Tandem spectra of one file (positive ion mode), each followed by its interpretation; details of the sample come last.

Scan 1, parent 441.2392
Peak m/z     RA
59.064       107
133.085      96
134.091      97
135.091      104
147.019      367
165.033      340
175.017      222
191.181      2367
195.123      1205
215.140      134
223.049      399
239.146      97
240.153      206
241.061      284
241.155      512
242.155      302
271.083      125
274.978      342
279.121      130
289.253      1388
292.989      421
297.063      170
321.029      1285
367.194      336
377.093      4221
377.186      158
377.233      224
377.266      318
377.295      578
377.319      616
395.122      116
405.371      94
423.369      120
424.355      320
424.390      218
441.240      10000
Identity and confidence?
Ion formula probably C25H38KO4+. Another ion of the same compound would help confirm this. It comes off at 2.1 min.

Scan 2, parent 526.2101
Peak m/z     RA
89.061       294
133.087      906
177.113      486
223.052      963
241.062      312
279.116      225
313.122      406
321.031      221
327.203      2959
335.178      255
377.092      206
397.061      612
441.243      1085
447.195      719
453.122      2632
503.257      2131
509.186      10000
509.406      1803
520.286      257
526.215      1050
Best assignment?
Neutral losses: NH3 to 509.186. Ranked ion formulas (unconfirmed): C25H36NO9S+ (74% of fragment height). It comes off at 2.1 min.

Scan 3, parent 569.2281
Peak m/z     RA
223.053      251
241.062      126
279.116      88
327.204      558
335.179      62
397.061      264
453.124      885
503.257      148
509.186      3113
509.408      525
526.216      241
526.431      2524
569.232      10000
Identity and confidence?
Ion formula probably C33H38KO6+. Another ion of the same compound would help confirm this. It comes off at 2.1 min.

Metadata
Species: Mus musculus
Sex: male
Time: 1 year old
Method: QTOF positive mode
Genotype: ABCA1/ABCG1 double knockout, RPE specific (Tyrosinase Cre)
Material: retinal tissue
Title: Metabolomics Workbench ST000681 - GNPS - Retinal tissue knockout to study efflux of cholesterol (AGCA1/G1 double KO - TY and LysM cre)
